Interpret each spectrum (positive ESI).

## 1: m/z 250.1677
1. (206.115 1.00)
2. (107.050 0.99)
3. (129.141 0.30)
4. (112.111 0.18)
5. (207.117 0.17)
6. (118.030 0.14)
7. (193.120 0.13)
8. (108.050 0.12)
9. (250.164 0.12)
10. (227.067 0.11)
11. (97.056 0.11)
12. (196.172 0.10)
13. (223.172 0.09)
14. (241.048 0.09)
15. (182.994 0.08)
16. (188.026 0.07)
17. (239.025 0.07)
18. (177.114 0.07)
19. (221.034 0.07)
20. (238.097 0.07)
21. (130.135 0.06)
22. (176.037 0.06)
Low-mass fragments fit 112.111 C7H14N+. No formula scored well. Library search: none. Eluted at 133 s.

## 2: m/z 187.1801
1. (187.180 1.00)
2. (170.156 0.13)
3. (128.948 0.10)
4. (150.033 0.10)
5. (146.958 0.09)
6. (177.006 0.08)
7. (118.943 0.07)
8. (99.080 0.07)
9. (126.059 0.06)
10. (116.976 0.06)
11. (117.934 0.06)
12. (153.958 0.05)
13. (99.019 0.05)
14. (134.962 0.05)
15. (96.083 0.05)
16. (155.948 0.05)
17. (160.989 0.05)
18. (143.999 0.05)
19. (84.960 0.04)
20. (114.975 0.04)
Ion formula C10H23N2O+; adduct and structure open. A better scan would help confirm this. Eluted at 107 s.

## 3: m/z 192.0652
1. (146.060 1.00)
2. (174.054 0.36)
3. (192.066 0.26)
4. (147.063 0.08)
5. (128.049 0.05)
[M+H]+ of C10H9NO3, probably (2-oxo-2,3-dihydro-1H-indol-3-yl)acetic acid, O=C(O)CC1C(O)=Nc2ccccc21. Class: Indoles and derivatives. Confidence 0.78. Eluted at 131 s.
Structure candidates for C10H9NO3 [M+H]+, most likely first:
  (2-oxo-2,3-dihydro-1H-indol-3-yl)acetic acid, O=C(O)CC1C(O)=Nc2ccccc21: 78%
  4-hydroxy-1,2-dihydroquinoline-2-carboxylic acid, O=C(O)C1C=C(O)c2ccccc2N1: 3%
  something else: 19%
Fragment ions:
  128.049: C9H6N+ (loss of CH2O2 + H2O)
  146.060: C9H8NO+ (loss of CH2O2)
  174.054: C10H8NO2+ (loss of H2O)
  192.066: C10H10NO3+ precursor

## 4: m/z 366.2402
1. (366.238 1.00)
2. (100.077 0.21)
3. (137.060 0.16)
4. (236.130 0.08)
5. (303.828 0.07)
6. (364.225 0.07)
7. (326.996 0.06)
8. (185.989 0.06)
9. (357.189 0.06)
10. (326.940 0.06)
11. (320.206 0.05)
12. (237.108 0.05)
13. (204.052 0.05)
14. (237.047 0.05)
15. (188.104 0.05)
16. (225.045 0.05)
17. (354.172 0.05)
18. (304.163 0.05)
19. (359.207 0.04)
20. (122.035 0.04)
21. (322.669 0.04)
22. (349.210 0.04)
Ion formula C19H32N3O4+; adduct and structure open. A better scan would help confirm this. Eluted at 112 s.

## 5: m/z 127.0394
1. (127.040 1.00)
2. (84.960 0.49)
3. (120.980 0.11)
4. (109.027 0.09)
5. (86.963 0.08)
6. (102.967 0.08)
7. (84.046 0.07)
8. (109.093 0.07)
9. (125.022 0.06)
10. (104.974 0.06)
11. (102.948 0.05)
Reads as inorganic or metal-containing ion. Confidence 0.80. Eluted at 86 s.

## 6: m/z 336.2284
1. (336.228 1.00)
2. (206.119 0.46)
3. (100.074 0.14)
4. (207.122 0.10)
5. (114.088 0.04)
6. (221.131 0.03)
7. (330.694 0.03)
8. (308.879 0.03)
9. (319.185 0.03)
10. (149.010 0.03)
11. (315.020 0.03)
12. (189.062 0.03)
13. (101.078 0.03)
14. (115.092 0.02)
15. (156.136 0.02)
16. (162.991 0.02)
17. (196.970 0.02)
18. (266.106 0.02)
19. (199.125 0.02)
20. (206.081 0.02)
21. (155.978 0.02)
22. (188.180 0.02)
Ion formula C18H30N3O3+; adduct and structure open. A better scan would help confirm this. Eluted at 90 s.

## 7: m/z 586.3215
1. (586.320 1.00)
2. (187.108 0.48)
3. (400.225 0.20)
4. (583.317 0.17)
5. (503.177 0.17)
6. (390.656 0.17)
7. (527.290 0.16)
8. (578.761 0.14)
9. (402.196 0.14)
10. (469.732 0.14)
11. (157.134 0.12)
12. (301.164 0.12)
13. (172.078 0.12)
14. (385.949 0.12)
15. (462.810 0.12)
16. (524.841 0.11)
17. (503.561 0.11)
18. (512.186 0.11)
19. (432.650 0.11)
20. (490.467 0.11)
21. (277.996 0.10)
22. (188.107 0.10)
Low-mass fragments fit 157.134 C8H17N2O+. No formula scored well. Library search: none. Eluted at 117 s.

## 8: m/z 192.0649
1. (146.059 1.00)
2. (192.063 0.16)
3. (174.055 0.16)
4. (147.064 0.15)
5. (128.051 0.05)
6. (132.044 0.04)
Tentatively (2-oxo-2,3-dihydro-1H-indol-3-yl)acetic acid, O=C(O)CC1C(O)=Nc2ccccc21 (C10H9NO3, [M+H]+). A better scan would help confirm this. Confidence 0.57. Eluted at 129 s.
Structure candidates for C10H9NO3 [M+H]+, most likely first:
  (2-oxo-2,3-dihydro-1H-indol-3-yl)acetic acid, O=C(O)CC1C(O)=Nc2ccccc21: 57%
  5-hydroxyindole-3-acetic acid, O=C(O)Cc1c[nH]c2ccc(O)cc12: 4%
  something else: 39%
Fragment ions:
  132.044: C8H6NO+ (loss of C2H4O2)
  146.059: C9H8NO+ (loss of CH2O2)
  174.055: C10H8NO2+ (loss of H2O)
  192.063: C10H10NO3+ precursor

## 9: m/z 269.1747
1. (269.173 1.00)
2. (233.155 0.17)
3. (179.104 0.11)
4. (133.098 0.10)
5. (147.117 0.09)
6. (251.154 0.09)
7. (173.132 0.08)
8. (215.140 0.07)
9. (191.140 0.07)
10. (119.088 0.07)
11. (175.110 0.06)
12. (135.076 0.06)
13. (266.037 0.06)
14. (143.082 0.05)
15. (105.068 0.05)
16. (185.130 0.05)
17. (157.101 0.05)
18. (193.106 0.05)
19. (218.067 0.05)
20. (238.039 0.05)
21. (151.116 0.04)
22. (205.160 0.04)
Ion formula C15H25O4+; adduct and structure open. A better scan would help confirm this. Eluted at 132 s.

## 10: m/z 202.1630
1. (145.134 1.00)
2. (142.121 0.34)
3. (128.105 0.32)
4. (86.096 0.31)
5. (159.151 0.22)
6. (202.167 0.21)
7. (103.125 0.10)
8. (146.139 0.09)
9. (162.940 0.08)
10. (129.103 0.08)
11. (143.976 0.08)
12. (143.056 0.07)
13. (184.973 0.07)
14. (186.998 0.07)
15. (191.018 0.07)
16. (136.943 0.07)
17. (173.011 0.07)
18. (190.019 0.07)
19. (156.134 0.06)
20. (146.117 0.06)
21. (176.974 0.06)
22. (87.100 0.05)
Low-mass fragments fit 86.096 C5H12N+. Possible markers: 86.096 (leucine or isoleucine immonium). No formula scored well. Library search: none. Eluted at 87 s.

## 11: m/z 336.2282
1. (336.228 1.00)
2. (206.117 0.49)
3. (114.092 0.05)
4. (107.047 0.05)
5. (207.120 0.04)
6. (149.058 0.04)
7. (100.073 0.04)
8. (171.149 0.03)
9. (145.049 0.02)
Ion formula probably C18H30N3O3+. A better scan would help confirm this. Confidence 0.72. Eluted at 92 s.
Fragment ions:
  171.149: C9H19N2O+
  206.117: C12H16NO2+
  336.228: C18H30N3O3+ precursor

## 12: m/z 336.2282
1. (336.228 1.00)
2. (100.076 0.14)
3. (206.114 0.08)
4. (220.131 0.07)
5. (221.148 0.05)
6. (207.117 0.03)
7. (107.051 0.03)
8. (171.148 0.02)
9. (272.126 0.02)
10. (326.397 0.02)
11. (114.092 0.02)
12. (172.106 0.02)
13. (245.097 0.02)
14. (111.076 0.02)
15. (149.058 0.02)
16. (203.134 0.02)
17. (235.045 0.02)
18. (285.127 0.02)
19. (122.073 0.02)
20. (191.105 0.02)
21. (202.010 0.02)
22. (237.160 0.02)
Ion formula probably C18H30N3O3+. A better scan would help confirm this. Eluted at 90 s.

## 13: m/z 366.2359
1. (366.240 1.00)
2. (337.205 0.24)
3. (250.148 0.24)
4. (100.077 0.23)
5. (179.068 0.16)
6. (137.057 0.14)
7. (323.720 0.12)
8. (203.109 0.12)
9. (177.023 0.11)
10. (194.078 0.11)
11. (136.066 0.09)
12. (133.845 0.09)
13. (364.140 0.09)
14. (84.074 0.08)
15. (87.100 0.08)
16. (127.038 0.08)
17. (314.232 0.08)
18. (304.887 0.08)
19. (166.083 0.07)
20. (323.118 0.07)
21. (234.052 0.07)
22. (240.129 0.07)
Ion formula probably C19H32N3O4+. A better scan would help confirm this. Eluted at 111 s.

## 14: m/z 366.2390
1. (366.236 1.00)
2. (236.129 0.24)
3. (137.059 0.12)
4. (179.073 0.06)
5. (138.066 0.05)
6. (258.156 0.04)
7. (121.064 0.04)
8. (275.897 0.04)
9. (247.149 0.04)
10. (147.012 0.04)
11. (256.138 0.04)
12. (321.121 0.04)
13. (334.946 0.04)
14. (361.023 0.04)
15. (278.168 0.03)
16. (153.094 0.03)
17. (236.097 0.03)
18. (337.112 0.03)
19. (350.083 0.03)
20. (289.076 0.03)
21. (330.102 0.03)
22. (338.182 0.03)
Ion formula probably C19H32N3O4+. Eluted at 113 s.

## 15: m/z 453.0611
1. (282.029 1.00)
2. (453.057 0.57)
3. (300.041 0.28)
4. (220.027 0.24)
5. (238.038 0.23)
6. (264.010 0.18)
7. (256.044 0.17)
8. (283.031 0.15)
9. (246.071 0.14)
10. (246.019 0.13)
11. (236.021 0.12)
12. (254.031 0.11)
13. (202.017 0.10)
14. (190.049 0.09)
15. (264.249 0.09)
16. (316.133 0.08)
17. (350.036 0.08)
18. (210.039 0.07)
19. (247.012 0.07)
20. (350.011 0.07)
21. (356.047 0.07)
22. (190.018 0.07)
Ranked ion formulas (unconfirmed): C18H17N2O10S+ (93% of fragment height). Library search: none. Eluted at 97 s.

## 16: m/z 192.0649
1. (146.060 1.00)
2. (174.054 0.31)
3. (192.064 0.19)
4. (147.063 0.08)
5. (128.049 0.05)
[M+H]+ of C10H9NO3, probably (2-oxo-2,3-dihydro-1H-indol-3-yl)acetic acid, O=C(O)CC1C(O)=Nc2ccccc21. Class: Indoles and derivatives. Confidence 0.78. Eluted at 130 s.
Structure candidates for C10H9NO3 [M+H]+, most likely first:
  (2-oxo-2,3-dihydro-1H-indol-3-yl)acetic acid, O=C(O)CC1C(O)=Nc2ccccc21: 78%
  4-hydroxy-1,2-dihydroquinoline-2-carboxylic acid, O=C(O)C1C=C(O)c2ccccc2N1: 3%
  something else: 19%
Fragment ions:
  128.049: C9H6N+ (loss of CH2O2 + H2O)
  146.060: C9H8NO+ (loss of CH2O2)
  174.054: C10H8NO2+ (loss of H2O)
  192.064: C10H10NO3+ precursor

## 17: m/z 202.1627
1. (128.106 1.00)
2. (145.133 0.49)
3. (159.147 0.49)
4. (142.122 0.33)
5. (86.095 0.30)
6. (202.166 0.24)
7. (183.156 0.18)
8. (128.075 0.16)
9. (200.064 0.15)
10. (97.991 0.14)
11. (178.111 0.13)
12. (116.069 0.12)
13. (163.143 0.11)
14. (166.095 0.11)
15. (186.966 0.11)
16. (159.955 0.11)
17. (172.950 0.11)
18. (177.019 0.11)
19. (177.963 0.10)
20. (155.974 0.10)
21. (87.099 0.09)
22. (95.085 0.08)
No formula scored well. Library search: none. Eluted at 86 s.

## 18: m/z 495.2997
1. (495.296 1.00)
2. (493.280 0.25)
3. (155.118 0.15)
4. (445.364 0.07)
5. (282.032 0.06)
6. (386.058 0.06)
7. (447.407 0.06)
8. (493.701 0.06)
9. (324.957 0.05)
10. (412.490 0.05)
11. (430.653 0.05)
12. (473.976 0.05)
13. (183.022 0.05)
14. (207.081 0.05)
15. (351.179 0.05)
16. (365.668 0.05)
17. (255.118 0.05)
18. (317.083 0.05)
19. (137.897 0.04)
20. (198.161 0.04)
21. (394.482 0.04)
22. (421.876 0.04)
Low-mass fragments fit 155.118 C8H15N2O+. No formula scored well. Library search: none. Eluted at 101 s.

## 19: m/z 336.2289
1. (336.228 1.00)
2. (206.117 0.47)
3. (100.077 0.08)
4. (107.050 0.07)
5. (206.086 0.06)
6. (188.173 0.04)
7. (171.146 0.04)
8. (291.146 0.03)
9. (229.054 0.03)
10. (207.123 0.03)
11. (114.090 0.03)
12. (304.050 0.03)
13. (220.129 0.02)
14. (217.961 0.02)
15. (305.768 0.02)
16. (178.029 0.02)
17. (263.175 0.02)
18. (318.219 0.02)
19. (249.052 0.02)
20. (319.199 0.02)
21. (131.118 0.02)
Ion C18H30N3O3+, likely [M+H]+ of C18H29N3O3; structure open. A better scan would help confirm this. Confidence 0.73. Eluted at 91 s.
Fragment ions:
  114.090: C6H12NO+
  131.118: C6H15N2O+
  206.117: C12H16NO2+
  263.175: C15H23N2O2+ (loss of C3H7NO)
  319.199: C18H27N2O3+ (loss of NH3)
  336.228: C18H30N3O3+ precursor

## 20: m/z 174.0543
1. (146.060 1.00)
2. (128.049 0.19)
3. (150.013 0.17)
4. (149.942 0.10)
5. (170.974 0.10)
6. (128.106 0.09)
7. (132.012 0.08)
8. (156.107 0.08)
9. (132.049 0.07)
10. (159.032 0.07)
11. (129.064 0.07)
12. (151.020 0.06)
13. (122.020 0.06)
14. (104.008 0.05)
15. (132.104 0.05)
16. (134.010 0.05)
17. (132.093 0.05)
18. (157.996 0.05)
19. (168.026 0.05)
Ion formula C10H8NO2+; adduct and structure open. A better scan would help confirm this. Confidence 0.91. Eluted at 132 s.
Structure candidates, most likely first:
  (2-oxo-2,3-dihydro-1H-indol-3-yl)acetic acid, O=C(O)CC1C(O)=Nc2ccccc21 as [M+H-H2O]+: 21%
  N-Phenylmaleimide, O=C1C=CC(=O)N1c1ccccc1 as [M+H]+: 3%
  something else: 76%
Fragment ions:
  128.049: C9H6N+ (loss of CH2O2)
  146.060: C9H8NO+ (loss of CO)

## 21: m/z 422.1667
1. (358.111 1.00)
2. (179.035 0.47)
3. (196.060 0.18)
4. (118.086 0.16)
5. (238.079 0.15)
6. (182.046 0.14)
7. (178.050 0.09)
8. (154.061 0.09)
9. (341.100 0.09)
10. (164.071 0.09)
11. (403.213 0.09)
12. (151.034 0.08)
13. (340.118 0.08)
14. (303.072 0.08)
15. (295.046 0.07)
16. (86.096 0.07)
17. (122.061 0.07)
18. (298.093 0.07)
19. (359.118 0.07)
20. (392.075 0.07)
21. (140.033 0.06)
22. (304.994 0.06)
Low-mass fragments fit 122.061 C7H8NO+, 118.086 C5H12NO2+, 86.096 C5H12N+. No formula scored well. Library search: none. Eluted at 121 s.

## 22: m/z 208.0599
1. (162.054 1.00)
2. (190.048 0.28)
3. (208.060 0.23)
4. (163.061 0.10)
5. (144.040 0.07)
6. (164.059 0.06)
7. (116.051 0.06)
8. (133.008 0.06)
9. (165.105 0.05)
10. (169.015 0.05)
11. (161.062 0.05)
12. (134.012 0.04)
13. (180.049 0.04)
Ion C10H10NO4+, likely [M+H]+ of C10H9NO4; structure open. A better scan would help confirm this. Confidence 0.91. Eluted at 93 s.
Structure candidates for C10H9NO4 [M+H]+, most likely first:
  2-(6-hydroxy-2-oxo-1,3-dihydroindol-3-yl)acetic acid, O=C(O)CC1C(=O)Nc2cc(O)ccc21: 15%
  2-(5-hydroxy-2-oxo-1,3-dihydroindol-3-yl)acetic acid, O=C(O)CC1C(=O)Nc2ccc(O)cc21 (in silico): 6%
  something else: 79%
Fragment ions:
  162.054: C9H8NO2+ (loss of CH2O2)
  208.060: C10H10NO4+ precursor

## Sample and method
Organism or sample type: Homo sapiens
Acquired on: impact
Material: feces
Clinical group: healthy
Extract: ethanol-water (9:1)
Time: day 18
Method: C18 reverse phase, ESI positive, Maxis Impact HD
Project: Malawi Legume Study
